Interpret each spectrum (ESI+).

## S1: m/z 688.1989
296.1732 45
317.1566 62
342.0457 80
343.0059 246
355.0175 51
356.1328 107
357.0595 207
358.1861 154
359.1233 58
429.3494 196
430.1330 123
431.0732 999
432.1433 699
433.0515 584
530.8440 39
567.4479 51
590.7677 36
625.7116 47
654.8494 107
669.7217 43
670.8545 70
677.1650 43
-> Formula candidates: C34H35NNaO13+ (70% of fragment height). Retention time: 109 s.

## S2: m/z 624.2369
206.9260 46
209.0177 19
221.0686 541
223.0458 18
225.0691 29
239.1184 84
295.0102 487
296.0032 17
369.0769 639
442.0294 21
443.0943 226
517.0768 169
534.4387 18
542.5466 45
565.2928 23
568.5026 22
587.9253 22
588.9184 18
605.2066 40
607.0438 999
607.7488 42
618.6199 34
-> Reads as siloxane background ion. This scan alone may not settle the call. Retention time: 158 s.

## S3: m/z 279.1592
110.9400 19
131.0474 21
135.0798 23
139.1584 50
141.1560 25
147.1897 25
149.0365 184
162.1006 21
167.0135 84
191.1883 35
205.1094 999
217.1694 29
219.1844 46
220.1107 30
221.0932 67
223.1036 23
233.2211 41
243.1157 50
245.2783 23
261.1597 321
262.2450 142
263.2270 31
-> Best ion formula, uncertain: C16H23O4+. This scan alone may not settle the call. Much of the strong signal is not assigned to this ion. Retention time: 225 s.

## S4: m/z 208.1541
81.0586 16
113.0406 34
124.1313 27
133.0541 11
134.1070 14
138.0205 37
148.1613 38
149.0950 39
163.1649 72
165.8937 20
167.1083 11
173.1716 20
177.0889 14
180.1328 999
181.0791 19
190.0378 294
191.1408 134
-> Best ion formula, uncertain: C9H22NO4+. This scan alone may not settle the call. Much of the strong signal is not assigned to this ion. Retention time: 241 s.

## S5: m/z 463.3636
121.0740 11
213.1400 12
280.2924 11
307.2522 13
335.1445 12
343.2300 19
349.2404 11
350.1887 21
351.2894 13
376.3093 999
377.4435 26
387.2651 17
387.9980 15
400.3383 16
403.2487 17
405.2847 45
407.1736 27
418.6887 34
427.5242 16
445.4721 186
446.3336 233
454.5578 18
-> Formula candidates: C26H47N4O3+ (31% of fragment height). If right, neutral C26H46N4O3, [M+H]+. Retention time: 407 s.

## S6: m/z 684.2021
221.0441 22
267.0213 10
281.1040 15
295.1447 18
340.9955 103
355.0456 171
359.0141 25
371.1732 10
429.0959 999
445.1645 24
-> Reads as siloxane background ion. This scan alone may not settle the call. Retention time: 408 s.

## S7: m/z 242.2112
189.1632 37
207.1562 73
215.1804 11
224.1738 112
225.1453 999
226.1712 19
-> Best ion formula, uncertain: C14H28NO2+. Much of the strong signal is not assigned to this ion. Retention time: 434 s.

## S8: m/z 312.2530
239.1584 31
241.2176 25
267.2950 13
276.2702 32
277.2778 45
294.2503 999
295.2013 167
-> Composition C18H34NO3+; not identified further. This scan alone may not settle the call. Much of the strong signal is not assigned to this ion. Retention time: 506 s.

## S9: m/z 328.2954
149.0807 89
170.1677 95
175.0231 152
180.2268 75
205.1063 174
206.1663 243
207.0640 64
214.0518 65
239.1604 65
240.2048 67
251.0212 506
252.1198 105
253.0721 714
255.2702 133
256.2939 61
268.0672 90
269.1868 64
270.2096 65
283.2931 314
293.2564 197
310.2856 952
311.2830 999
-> Precursor loses H2O to 310.2856. Retention time: 528 s.

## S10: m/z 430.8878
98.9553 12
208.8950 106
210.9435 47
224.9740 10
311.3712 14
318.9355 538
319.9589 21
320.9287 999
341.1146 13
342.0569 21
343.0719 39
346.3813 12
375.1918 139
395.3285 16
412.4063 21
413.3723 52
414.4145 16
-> Reads as inorganic or metal-containing ion. Retention time: 587 s.

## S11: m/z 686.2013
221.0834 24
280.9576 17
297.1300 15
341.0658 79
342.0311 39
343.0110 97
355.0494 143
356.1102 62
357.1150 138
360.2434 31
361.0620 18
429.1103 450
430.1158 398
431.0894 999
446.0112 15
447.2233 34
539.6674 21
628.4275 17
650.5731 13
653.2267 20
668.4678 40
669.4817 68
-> Reads as siloxane background ion. This scan alone may not settle the call. Retention time: 588 s.

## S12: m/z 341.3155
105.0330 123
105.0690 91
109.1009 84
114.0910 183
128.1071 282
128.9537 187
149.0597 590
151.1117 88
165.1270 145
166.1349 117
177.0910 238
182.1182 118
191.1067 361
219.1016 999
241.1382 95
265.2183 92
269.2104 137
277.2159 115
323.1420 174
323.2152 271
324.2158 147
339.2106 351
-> Best ion formula, uncertain: C20H41N2O2+. This scan alone may not settle the call. Retention time: 627 s.

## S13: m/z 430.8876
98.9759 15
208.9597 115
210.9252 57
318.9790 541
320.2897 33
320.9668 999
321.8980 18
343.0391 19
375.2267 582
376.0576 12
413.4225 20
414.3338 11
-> Reads as inorganic or metal-containing ion. This scan alone may not settle the call. Retention time: 649 s.

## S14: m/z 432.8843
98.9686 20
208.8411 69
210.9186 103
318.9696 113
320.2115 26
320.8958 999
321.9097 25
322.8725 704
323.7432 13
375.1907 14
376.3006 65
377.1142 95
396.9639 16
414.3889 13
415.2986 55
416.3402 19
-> Reads as inorganic or metal-containing ion. Retention time: 650 s.

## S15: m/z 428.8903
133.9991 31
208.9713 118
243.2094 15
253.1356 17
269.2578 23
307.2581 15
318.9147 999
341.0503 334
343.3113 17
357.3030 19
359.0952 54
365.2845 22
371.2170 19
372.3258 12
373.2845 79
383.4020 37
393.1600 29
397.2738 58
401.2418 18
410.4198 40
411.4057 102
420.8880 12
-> [M+H]+ of C9H15Cl6O4P, probably Tris(1,3-dichloro-2-propyl) phosphate, O=P(OC(CCl)CCl)(OC(CCl)CCl)OC(CCl)CCl. Likely class: Organic phosphoric acids and derivatives. This scan alone may not settle the call. Retention time: 656 s.
Possible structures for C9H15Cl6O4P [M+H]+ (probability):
- Tris(1,3-dichloro-2-propyl) phosphate, O=P(OC(CCl)CCl)(OC(CCl)CCl)OC(CCl)CCl 0.75
- other 0.25

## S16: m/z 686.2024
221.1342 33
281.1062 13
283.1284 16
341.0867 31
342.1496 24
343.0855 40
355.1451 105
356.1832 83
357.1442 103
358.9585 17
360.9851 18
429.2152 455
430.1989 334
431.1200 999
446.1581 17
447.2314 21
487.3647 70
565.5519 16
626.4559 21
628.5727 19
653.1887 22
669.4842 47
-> Reads as siloxane background ion. This scan alone may not settle the call. Retention time: 768 s.

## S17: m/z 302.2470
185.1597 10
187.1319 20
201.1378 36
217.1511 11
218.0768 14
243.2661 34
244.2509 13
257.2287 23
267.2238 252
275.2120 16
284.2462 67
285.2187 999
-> Best ion formula, uncertain: C20H32NO+. This scan alone may not settle the call. Retention time: 773 s.

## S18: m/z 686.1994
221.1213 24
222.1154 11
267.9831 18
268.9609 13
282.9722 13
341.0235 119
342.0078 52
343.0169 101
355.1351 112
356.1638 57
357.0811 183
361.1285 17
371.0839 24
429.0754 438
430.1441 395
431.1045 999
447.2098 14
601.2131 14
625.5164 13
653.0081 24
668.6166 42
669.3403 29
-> Reads as siloxane background ion. This scan alone may not settle the call. Retention time: 835 s.

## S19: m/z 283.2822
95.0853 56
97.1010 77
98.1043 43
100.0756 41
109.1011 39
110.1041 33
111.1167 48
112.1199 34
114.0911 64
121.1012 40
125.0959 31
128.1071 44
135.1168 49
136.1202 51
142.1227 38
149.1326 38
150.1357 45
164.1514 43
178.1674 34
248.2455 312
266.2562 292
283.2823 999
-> Composition C18H36NO+; not identified further. What was isolated is the M+1 isotope of that ion. Retention time: 865 s.

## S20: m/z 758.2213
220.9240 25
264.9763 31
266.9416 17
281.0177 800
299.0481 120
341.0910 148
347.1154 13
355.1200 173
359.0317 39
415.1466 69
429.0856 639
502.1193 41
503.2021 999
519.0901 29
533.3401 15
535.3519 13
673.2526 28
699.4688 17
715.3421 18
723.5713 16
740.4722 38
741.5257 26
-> Reads as siloxane background ion. This scan alone may not settle the call. Retention time: 901 s.

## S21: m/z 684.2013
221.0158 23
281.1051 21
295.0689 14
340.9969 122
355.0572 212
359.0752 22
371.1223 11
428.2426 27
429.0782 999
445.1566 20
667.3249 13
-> Reads as siloxane background ion. This scan alone may not settle the call. Retention time: 921 s.

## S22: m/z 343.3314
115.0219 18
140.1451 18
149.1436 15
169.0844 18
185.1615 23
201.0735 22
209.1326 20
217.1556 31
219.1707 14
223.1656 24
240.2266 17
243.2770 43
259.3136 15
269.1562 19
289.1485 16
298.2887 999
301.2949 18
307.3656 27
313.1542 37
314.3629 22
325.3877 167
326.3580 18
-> Best ion formula, uncertain: C20H43N2O2+. Retention time: 934 s.

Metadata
Sample origin: Homo sapiens
Instrument: LTQ Orbitrap Velos
Preparation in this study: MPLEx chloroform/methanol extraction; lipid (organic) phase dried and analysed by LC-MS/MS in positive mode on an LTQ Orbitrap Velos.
Material: Calu-3 2B4 cells
Time: 12 hours
Treatment: MERS-CoV delta16 mutant infection
Method: lipidomics, positive mode
Dataset: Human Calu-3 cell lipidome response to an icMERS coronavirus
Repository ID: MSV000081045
